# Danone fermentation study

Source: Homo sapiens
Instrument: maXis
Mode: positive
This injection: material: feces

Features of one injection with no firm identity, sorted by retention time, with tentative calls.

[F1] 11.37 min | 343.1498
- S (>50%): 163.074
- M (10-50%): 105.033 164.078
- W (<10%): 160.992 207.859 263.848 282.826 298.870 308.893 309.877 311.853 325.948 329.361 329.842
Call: Formula candidates: C15H23N2O7+, score 0.13. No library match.

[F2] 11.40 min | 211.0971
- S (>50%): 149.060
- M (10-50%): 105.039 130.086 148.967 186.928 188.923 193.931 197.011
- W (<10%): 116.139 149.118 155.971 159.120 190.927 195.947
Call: The ion is C11H15O4+. This scan alone may not settle the call. Much of the strong signal is not assigned to this ion.

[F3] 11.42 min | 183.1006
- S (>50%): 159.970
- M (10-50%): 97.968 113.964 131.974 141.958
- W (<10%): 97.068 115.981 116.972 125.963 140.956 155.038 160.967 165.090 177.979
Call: Likely inorganic or metal-containing ion.

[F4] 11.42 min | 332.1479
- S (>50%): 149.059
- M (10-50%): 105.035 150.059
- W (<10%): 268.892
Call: Likely Diethylene glycol dibenzoate, O=C(OCCOCCOC(=O)c1ccccc1)c1ccccc1 (C18H18O5, [M+NH4]+). Likely class: Benzene and substituted derivatives. This scan alone may not settle the call.
Peaks: 149.059 = C9H9O2+ (piece *CCOC(=O)c1ccccc1)
Candidates for C18H18O5 [M+NH4]+, with the chance of each: 85% Diethylene glycol dibenzoate, O=C(OCCOCCOC(=O)c1ccccc1)c1ccccc1 | 15% not listed

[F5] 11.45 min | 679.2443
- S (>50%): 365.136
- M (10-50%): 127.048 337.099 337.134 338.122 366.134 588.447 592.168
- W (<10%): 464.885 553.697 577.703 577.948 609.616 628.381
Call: Ion C35H35N8O5S+, likely [M+H]+ of C35H34N8O5S; structure open.
Peaks: 592.168 = C35H24N6O2S+•
Candidates for C35H34N8O5S [M+H]+, with the chance of each: 20% [C-]#[N+]C(=Cc1cc2c(s1)-c1ccc(N(C)CCOC(=O)NCc3ccc(COc4nc(N)nc5nc[nH]c45)cc3)cc1C2(C)C)C(=O)OC | 7% COC(=O)C(C#N)=Cc1cc2c(s1)-c1ccc(N(C)CCOC(=O)NCc3ccc(COc4nc(N)nc5nc[nH]c45)cc3)cc1C2(C)C | 73% not listed

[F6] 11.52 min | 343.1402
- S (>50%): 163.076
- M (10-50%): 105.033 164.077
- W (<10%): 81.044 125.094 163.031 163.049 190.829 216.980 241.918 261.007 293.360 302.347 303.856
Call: Losses from the precursor: C6H12O6 to 163.076. Fragments with one fitting formula: 81.044 C4H5N2+. Formula candidates: C17H19N4O4+, score 0.10. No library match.

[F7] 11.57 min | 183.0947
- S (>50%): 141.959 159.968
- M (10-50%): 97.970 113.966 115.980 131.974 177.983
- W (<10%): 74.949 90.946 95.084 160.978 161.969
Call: Likely inorganic or metal-containing ion.

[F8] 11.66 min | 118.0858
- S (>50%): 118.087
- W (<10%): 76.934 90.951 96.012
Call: Tentative composition C5H12NO2+.

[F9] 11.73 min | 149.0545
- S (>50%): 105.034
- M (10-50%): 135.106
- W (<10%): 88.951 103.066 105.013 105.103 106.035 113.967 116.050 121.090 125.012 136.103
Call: Formula: undetermined. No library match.

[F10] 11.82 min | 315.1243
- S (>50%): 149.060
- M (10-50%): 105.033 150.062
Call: Likely Diethylene glycol dibenzoate, O=C(OCCOCCOC(=O)c1ccccc1)c1ccccc1 (C18H18O5, [M+H]+). This scan alone may not settle the call.
Peaks: 105.033 = C7H5O+ benzoyl | 149.060 = C9H9O2+ (piece *CCOC(=O)c1ccccc1)
Candidates for C18H18O5 [M+H]+, with the chance of each: 80% Diethylene glycol dibenzoate, O=C(OCCOCCOC(=O)c1ccccc1)c1ccccc1 | 20% not listed

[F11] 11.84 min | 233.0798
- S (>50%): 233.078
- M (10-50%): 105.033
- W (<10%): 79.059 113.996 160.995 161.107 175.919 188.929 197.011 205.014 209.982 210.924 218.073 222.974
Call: Tentative composition C11H14NaO4+. Another ion of the same compound would help confirm this.

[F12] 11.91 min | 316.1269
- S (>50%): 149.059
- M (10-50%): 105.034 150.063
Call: [M+H]+ of C18H18O5; best candidate, uncertain: Diethylene glycol dibenzoate, O=C(OCCOCCOC(=O)c1ccccc1)c1ccccc1. What was isolated is the M+1 isotope of that ion.

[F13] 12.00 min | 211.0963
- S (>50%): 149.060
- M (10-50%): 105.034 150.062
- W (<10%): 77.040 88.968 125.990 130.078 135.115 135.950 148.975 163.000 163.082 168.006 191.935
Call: Likely 2-(2-Hydroxyethoxy)ethyl benzoate, O=C(OCCOCCO)c1ccccc1 (C11H14O4, [M+H]+). Likely class: Benzene and substituted derivatives. This scan alone may not settle the call.
Peaks: 105.034 = C7H5O+ benzoyl | 149.060 = C9H9O2+ (piece *CCOC(=O)c1ccccc1)
Candidates for C11H14O4 [M+H]+, with the chance of each: 77% 2-(2-Hydroxyethoxy)ethyl benzoate, O=C(OCCOCCO)c1ccccc1 | 23% not listed

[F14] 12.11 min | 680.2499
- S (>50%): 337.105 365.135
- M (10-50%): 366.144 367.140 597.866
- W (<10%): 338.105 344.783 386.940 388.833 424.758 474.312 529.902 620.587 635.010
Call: Tentative composition C35H35N8O5S+. What was isolated is the M+1 isotope of that ion.

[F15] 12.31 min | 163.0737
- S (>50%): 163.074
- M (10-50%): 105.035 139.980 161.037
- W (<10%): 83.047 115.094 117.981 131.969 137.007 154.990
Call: Tentative composition C8H12NaO2+. This scan alone may not settle the call.

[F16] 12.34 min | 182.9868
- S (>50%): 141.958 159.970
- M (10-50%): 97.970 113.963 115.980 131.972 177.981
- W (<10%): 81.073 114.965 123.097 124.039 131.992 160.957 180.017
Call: Likely inorganic or metal-containing ion.

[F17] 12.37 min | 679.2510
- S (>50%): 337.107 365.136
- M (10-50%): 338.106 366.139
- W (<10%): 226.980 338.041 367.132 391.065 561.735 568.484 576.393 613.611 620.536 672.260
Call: Formula candidates: C38H40NaO10+, score 0.19. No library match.

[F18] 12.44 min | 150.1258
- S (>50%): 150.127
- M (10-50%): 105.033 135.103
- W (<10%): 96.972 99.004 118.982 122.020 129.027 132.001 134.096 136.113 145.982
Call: Tentative composition C10H16N+.

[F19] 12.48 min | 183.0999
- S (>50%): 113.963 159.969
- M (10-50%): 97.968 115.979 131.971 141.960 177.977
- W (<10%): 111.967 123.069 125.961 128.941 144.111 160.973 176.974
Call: Likely inorganic or metal-containing ion.

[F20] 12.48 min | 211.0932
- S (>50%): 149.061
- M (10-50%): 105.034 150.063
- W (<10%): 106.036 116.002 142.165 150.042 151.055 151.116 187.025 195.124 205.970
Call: Tentative composition C9H16NaO4+. This scan alone may not settle the call.

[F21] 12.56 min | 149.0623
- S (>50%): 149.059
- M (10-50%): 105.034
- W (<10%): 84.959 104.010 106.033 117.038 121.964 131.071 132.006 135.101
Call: Formula: undetermined. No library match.

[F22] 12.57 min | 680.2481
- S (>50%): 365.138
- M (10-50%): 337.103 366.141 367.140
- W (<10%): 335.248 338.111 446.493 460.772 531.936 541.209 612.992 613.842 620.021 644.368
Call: Tentative composition C35H35N8O5S+. What was isolated is the M+1 isotope of that ion.

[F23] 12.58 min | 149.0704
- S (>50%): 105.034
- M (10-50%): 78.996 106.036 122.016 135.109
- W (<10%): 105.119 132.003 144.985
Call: Ion C8H9N2O+, likely [M+H]+ of C8H8N2O; structure open. This scan alone may not settle the call.
Peaks: 105.034 = C7H5O+ (loss of CH4N2)
Candidates for C8H8N2O [M+H]+, with the chance of each: 12% 2-hydrazinylidene-1-phenylethanone, NN=CC(=O)c1ccccc1 | 88% not listed

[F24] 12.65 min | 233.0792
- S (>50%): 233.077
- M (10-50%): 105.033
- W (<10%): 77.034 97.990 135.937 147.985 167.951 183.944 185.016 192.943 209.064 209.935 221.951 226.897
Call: Tentative composition C11H14NaO4+. This scan alone may not settle the call.

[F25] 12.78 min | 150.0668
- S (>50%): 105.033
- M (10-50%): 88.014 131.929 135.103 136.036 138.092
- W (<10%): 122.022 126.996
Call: Tentative composition C7H8N3O+. This scan alone may not settle the call.

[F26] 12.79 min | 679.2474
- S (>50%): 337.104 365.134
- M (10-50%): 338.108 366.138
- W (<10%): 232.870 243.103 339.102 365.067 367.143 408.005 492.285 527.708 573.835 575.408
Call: Tentative composition C35H35N8O5S+. This scan alone may not settle the call.
Candidates for C35H34N8O5S [M+H]+, with the chance of each: 21% [C-]#[N+]C(=Cc1cc2c(s1)-c1ccc(N(C)CCOC(=O)NCc3ccc(COc4nc(N)nc5nc[nH]c45)cc3)cc1C2(C)C)C(=O)OC | 10% COC(=O)C(C#N)=Cc1cc2c(s1)-c1ccc(N(C)CCOC(=O)NCc3ccc(COc4nc(N)nc5nc[nH]c45)cc3)cc1C2(C)C | 69% not listed

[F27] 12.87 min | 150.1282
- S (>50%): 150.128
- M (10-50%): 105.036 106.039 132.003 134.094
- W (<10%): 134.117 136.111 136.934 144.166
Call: Tentative composition C10H16N+. This scan alone may not settle the call.

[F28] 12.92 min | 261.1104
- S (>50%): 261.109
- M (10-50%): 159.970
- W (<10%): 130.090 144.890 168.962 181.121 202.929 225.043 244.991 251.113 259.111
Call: Tentative composition C13H18NaO4+. Another ion of the same compound would help confirm this.

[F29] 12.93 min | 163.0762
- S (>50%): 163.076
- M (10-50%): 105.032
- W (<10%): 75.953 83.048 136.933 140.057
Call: Tentative composition C10H11O2+. This scan alone may not settle the call.

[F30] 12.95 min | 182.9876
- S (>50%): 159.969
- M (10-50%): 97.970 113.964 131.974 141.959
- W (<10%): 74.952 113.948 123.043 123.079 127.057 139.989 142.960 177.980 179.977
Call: Likely inorganic or metal-containing ion.
